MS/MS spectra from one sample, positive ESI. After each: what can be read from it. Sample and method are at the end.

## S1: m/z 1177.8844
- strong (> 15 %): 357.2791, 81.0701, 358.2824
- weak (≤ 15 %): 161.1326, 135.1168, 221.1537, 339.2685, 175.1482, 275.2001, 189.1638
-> Small ions: 161.1326 C12H17+, 135.1168 C10H15+, 81.0701 C6H9+. Retention 267 s.

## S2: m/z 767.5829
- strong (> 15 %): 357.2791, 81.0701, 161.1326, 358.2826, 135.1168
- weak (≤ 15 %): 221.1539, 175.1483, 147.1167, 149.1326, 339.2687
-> Tentatively CC(CCC(=O)OC1CCC2(C)C(CCC3C2CC(O)C2(C)C(C(C)CCC(=O)O)CCC32)C1)C1CCC2C3CCC4CC(O)CCC4(C)C3CC(O)C12C or a related isomer (C48H78O7, [M+H]+). (p = 0.51). Retention 267 s.
Peak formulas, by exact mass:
- 81.0701 C6H9+
- 135.1168 C10H15+
- 147.1167 C11H15+
- 149.1326 C11H17+
- 161.1326 C12H17+
- 175.1483 C13H19+
- 221.1539 C14H21O2+
- 339.2687 C24H35O+
- 357.2791 C24H37O2+

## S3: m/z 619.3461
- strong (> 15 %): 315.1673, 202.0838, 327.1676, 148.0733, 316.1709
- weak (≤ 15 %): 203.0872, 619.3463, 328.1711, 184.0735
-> [M+Na]+ of C33H48N4O6, probably Stercobilinogen, CCC1C(=O)NC(Cc2[nH]c(Cc3[nH]c(CC4NC(=O)C(C)C4CC)c(C)c3CCC(=O)O)c(CCC(=O)O)c2C)C1C. (p = 0.77). Retention 269 s.
Peak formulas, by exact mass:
- 148.0733 C7H11NNaO+
- 202.0838 C10H13NNaO2+
- 619.3463 C33H48N4NaO6+ precursor
Possible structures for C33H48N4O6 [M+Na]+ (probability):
- Stercobilinogen, CCC1C(=O)NC(Cc2[nH]c(Cc3[nH]c(CC4NC(=O)C(C)C4CC)c(C)c3CCC(=O)O)c(CCC(=O)O)c2C)C1C: 0.77
- other: 0.23

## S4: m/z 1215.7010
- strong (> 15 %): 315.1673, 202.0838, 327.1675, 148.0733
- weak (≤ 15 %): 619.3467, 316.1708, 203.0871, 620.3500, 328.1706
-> Ion formula probably C66H96N8NaO12+. Class: Tetrapyrroles and derivatives. (p = 0.88). Retention 271 s.
Peak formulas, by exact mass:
- 148.0733 C7H11NNaO+
Possible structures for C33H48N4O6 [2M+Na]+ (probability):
- Stercobilinogen, CCC1C(=O)NC(Cc2[nH]c(Cc3[nH]c(CC4NC(=O)C(C)C4CC)c(C)c3CCC(=O)O)c(CCC(=O)O)c2C)C1C: 0.30
- other: 0.70

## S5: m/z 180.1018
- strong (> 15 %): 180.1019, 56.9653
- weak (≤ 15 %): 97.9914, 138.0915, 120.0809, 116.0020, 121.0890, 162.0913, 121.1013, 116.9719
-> Composition C10H14NO2+; not identified further. Retention 271 s.

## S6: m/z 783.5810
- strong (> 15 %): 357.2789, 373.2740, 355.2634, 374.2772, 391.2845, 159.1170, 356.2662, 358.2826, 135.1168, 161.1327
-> Ion formula probably C48H79O8+. A better scan would help confirm this. (p = 0.70). Retention 272 s.
Peak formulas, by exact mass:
- 135.1168 C10H15+
- 159.1170 C12H15+
- 161.1327 C12H17+
- 355.2634 C24H35O2+
- 357.2789 C24H37O2+
- 373.2740 C24H37O3+
- 391.2845 C24H39O4+
Possible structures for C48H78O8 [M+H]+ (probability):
- CC(CCC(=O)O)C1CCC2C3C(O)CC4CC(OC(=O)CCC(C)C5CCC6C7C(O)CC8CC(O)CCC8(C)C7CC(O)C56C)CCC4(C)C3CCC12C: 0.24
- CC(CCC(=O)OC1CCC2(C)C(C1)CC(O)C1C2CC(O)C2(C)C(C(C)CCC(=O)O)CCC12)C1CCC2C3CCC4CC(O)CCC4(C)C3CC(O)C12C: 0.06
- CC(CCC(=O)OC1CCC2(C)C(C1)CC(O)C1C2CC(O)C2(C)C(C(C)CCC(=O)O)CCC12)C1CCC2C3C(O)CC4CC(O)CCC4(C)C3CCC12C: 0.05
- other: 0.65

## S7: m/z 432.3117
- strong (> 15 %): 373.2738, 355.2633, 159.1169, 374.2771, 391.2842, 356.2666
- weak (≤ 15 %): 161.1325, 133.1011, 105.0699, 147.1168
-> Ion formula probably C26H42NO4+. This ion alone may not settle the call. (p = 0.87). Retention 273 s.
Peak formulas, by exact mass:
- 105.0699 C8H9+
- 133.1011 C10H13+
- 147.1168 C11H15+
- 159.1169 C12H15+
- 161.1325 C12H17+
- 355.2633 C24H35O2+ (loss of C2H7NO2)
- 373.2738 C24H37O3+ (loss of C2H5NO)
- 391.2842 C24H39O4+ (loss of C2H3N)

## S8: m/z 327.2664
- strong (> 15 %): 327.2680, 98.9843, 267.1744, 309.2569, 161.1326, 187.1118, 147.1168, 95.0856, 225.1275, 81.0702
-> Composition C23H35O+; not identified further. (p = 0.92). Retention 275 s.
Peak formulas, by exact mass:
- 81.0702 C6H9+
- 95.0856 C7H11+
- 147.1168 C11H15+ (loss of C12H20O)
- 161.1326 C12H17+ (loss of C11H18O)
- 187.1118 C13H15O+ (loss of C10H20)
- 309.2569 C23H33+ (loss of H2O)
- 327.2680 C23H35O+ precursor
Possible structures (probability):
- C#CC(C)C1CCC2C3CC=C4CC(O)CCC4(C)C3CCC12C as [M+H]+: 0.10
- C=C1C=CCC23CCC4C(CCC5CC(O)CCC54C)C2CCC13 as [M+H]+: 0.09
- C=C=CC(O)C1CCC2C3CCC4CC(O)CCC4(C)C3CCC12C as [M+H-H2O]+: 0.03
- other: 0.78

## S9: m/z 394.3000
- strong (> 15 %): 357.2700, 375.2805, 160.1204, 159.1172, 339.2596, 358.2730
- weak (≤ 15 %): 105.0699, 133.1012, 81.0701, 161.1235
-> Small ions: 159.1172 C12H15+, 133.1012 C10H13+, 105.0699 C8H9+, 81.0701 C6H9+. Retention 275 s.

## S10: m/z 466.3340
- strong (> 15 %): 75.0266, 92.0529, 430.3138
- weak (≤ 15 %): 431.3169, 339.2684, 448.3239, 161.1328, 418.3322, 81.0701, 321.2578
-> Tentatively CSCCNC(=O)CCC(C)C1CCC2C3CCC4CC(O)CCC4(C)C3CC(O)C12C or a related isomer (C27H47NO3S, [M+H]+). (p = 0.52). Retention 276 s.
Peak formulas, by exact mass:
- 75.0266 C3H7S+
- 81.0701 C6H9+
- 92.0529 C3H10NS+
- 161.1328 C12H17+
- 321.2578 C24H33+ (loss of C3H15NO3S)
- 339.2684 C24H35O+ (loss of C3H13NO2S)
- 418.3322 C26H44NO3+ (loss of CH4S)
- 430.3138 C27H44NOS+ (loss of 2 H2O)
- 448.3239 C27H46NO2S+ (loss of H2O)
Possible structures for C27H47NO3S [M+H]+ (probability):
- CSCCNC(=O)CCC(C)C1CCC2C3CCC4CC(O)CCC4(C)C3CC(O)C12C: 0.43
- CSCCNC(=O)CCC(C)C1CCC2C3C(O)CC4CC(O)CCC4(C)C3CCC12C: 0.19
- other: 0.38

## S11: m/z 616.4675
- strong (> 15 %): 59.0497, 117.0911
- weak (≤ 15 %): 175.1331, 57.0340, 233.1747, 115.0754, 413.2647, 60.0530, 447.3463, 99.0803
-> [M+NH4]+ of C30H62O11, probably PPG (10), CC(O)COC(C)COC(C)COC(C)COC(C)COC(C)COC(C)COC(C)COC(C)COC(C)CO. (p = 0.81). Retention 276 s.
Peak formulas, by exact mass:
- 57.0340 C3H5O+
- 59.0497 C3H7O+
- 115.0754 C6H11O2+
- 117.0911 C6H13O2+
- 175.1331 C9H19O3+
- 233.1747 C12H25O4+
Possible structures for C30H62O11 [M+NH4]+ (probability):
- PPG (10), CC(O)COC(C)COC(C)COC(C)COC(C)COC(C)COC(C)COC(C)COC(C)COC(C)CO: 0.81
- CC(O)COC(C)COC(C)COC(C)COC(C)COCC(C)OCC(C)OCC(C)OCC(C)OCC(C)O: 0.06
- other: 0.13

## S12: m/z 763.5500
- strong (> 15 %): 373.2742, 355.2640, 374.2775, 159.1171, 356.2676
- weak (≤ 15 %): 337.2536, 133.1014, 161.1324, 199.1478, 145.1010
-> Small ions: 161.1324 C12H17+, 159.1171 C12H15+, 133.1014 C10H13+. Retention 277 s.

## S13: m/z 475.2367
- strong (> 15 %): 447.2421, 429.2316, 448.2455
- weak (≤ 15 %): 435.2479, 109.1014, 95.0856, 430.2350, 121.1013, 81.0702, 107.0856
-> Ion formula probably C20H35N4O9+. The call may need more than this one scan. Retention 277 s.

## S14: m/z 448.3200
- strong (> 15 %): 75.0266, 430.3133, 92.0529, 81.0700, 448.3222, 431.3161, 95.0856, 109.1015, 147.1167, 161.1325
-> Small ions: 161.1325 C12H17+, 147.1167 C11H15+, 109.1015 C8H13+, 95.0856 C7H11+, 81.0700 C6H9+. Retention 278 s.

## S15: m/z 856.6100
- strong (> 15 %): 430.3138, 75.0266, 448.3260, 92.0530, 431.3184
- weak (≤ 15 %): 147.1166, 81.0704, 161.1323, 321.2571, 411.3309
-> Small ions: 161.1323 C12H17+, 147.1166 C11H15+, 81.0704 C6H9+. Retention 279 s.

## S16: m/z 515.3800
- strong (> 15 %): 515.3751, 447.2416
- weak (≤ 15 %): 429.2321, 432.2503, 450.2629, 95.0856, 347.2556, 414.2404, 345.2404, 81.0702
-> Small ions: 95.0856 C7H11+, 81.0702 C6H9+. Retention 279 s.

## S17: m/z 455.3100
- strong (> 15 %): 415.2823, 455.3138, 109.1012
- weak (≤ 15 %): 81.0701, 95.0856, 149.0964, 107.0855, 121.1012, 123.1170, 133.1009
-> Small ions: 133.1009 C10H13+, 123.1170 C9H15+, 121.1012 C9H13+, 109.1012 C8H13+, 107.0855 C8H11+, 95.0856 C7H11+, 81.0701 C6H9+. Ranked ion formulas (unconfirmed): C24H43N2O6+ (100% of fragment height). Retention 279 s.

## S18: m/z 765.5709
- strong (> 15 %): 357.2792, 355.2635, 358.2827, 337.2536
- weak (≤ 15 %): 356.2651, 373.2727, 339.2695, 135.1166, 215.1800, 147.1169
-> Tentatively CC(CCC(=O)OC1CCC2(C)C(C1)CC(O)C1C2CCC2(C)C(C(C)CCC(=O)O)CCC12)C1CCC2C3C(=O)CC4CC(O)CCC4(C)C3CCC12C or a related isomer (C48H76O7, [M+H]+). A better scan would help confirm this. (p = 0.51). Retention 280 s.
Peak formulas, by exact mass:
- 135.1166 C10H15+
- 147.1169 C11H15+
- 215.1800 C16H23+
- 337.2536 C24H33O+
- 339.2695 C24H35O+
- 355.2635 C24H35O2+
- 357.2792 C24H37O2+
- 373.2727 C24H37O3+
Possible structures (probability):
- CC(CCC(=O)OC1CCC2(C)C(C1)CC(O)C1C2CCC2(C)C(C(C)CCC(=O)O)CCC12)C1CCC2C3C(=O)CC4CC(O)CCC4(C)C3CCC12C as [M+H]+: 0.20
- CC(CCC(=O)O)C1CCC2C3C(O)CC4CC(OC(=O)CCC(C)C5CCC6C7C(O)CC8CC(O)CCC8(C)C7CC(O)C56C)CCC4(C)C3CCC12C as [M+H-H2O]+: 0.07
- CC(CCC(=O)OC1CCC2(C)C(CCC3C2CC(O)C2(C)C(C(C)CCC(=O)O)CCC32)C1)C1CCC2C3CCC4CC(O)CCC4(C)C3CC(=O)C12C as [M+H]+: 0.04
- other: 0.69

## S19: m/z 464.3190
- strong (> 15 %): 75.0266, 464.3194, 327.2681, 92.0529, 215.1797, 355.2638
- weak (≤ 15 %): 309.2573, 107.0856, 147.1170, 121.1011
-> Ion C27H46NO3S+, likely [M+H]+ of C27H45NO3S; structure open. (p = 0.72). Retention 281 s.
Peak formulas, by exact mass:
- 75.0266 C3H7S+
- 92.0529 C3H10NS+
- 107.0856 C8H11+
- 121.1011 C9H13+
- 147.1170 C11H15+
- 215.1797 C16H23+
- 309.2573 C23H33+ (loss of C4H13NO3S)
- 327.2681 C23H35O+ (loss of C4H11NO2S)
- 355.2638 C24H35O2+ (loss of C3H11NOS)
- 464.3194 C27H46NO3S+ precursor
Possible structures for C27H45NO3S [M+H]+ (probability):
- CSCCNC(=O)CCC(C)C1CCC2C3CCC4CC(O)CCC4(C)C3CC(=O)C12C (in silico): 0.12
- other: 0.88

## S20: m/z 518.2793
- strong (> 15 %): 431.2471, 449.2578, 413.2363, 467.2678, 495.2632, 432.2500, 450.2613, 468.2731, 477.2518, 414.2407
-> Ranked ion formulas (unconfirmed): C25H44NO8S+ (82% of fragment height). Retention 281 s.

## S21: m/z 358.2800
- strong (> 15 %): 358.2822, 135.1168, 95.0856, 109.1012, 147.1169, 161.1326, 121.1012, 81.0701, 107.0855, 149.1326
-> Small ions: 149.1326 C11H17+, 147.1169 C11H15+, 135.1168 C10H15+, 121.1012 C9H13+, 109.1012 C8H13+, 107.0855 C8H11+, 95.0856 C7H11+, 81.0701 C6H9+. Retention 284 s.

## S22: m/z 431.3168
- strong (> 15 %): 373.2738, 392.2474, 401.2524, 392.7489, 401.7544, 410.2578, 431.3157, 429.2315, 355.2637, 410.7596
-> Composition C27H43O4+; not identified further. A better scan would help confirm this. Some main peaks are unassigned, so the spectrum may be mixed. Retention 284 s.

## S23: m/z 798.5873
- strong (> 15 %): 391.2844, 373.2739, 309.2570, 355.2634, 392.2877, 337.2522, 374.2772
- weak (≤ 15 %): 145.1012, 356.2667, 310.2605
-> Likely 12-Ketolithocholic acid, CC(CCC(=O)O)C1CCC2C3CCC4CC(O)CCC4(C)C3CC(=O)C12C or a close isomer (C24H38O4, [2M+NH4]+). This ion alone may not settle the call. (p = 0.76). Retention 284 s.
Peak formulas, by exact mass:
- 145.1012 C11H13+
- 309.2570 C23H33+
- 337.2522 C24H33O+
- 355.2634 C24H35O2+
- 373.2739 C24H37O3+
- 391.2844 C24H39O4+

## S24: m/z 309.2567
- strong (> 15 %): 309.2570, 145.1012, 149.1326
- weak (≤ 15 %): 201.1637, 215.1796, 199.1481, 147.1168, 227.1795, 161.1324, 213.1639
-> Ion formula probably C23H33+. May be an in-source fragment. (p = 0.88). Retention 284 s.
Peak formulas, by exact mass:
- 145.1012 C11H13+ (loss of C12H20)
- 147.1168 C11H15+ (loss of C12H18)
- 149.1326 C11H17+ (loss of C12H16)
- 161.1324 C12H17+ (loss of C11H16)
- 199.1481 C15H19+ (loss of C8H14)
- 201.1637 C15H21+ (loss of C8H12)
- 213.1639 C16H21+ (loss of C7H12)
- 215.1796 C16H23+ (loss of C7H10)
- 227.1795 C17H23+ (loss of C6H10)
- 309.2570 C23H33+ precursor

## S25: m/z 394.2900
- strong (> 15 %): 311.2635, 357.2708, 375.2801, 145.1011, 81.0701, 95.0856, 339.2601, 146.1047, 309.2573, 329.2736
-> Small ions: 145.1011 C11H13+, 95.0856 C7H11+, 81.0701 C6H9+. Retention 287 s.

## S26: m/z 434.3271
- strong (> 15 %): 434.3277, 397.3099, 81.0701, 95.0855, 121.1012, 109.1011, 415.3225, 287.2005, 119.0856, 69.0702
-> Composition C26H44NO4+; not identified further. (p = 0.91). Retention 287 s.
Peak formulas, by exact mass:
- 69.0702 C5H9+
- 81.0701 C6H9+
- 95.0855 C7H11+
- 109.1011 C8H13+
- 119.0856 C9H11+
- 121.1012 C9H13+
- 287.2005 C19H27O2+ (loss of C7H17NO2)
- 434.3277 C26H44NO4+ precursor

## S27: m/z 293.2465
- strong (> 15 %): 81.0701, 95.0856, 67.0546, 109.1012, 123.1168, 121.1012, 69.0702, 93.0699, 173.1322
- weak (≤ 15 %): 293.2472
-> A weak lead: FA 18:3 methyl ester, C19H32O2, [M+H]+. (p = 0.84). Retention 288 s.
Peak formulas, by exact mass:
- 67.0546 C5H7+
- 69.0702 C5H9+
- 81.0701 C6H9+
- 93.0699 C7H9+
- 95.0856 C7H11+ (loss of C12H22O2)
- 109.1012 C8H13+ (loss of C11H20O2)
- 121.1012 C9H13+ (loss of C10H20O2)
- 123.1168 C9H15+ (loss of C10H18O2)
- 293.2472 C19H33O2+ precursor

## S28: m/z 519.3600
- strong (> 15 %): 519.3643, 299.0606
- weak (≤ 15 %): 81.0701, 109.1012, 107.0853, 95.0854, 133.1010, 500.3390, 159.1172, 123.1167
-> Small ions: 159.1172 C12H15+, 133.1010 C10H13+, 123.1167 C9H15+, 109.1012 C8H13+, 107.0853 C8H11+, 95.0854 C7H11+, 81.0701 C6H9+. Retention 288 s.

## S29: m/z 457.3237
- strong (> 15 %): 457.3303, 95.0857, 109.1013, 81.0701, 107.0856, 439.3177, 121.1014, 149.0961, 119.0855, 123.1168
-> Small ions: 123.1168 C9H15+, 121.1014 C9H13+, 119.0855 C9H11+, 109.1013 C8H13+, 107.0856 C8H11+, 95.0857 C7H11+, 81.0701 C6H9+. Ranked ion formulas (unconfirmed): C29H46O2P+ (95% of fragment height). Retention 290 s.

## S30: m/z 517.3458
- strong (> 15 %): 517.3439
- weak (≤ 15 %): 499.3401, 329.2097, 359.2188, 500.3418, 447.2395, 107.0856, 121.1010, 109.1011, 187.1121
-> Small ions: 121.1010 C9H13+, 109.1011 C8H13+, 107.0856 C8H11+. Retention 292 s.

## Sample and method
Source: Rattus norvegicus
MS platform: Q Exactive
Study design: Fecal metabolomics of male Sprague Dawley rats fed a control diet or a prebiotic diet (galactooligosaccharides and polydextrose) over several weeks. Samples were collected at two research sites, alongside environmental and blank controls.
Material: feces
Dataset: ONR RatStudy
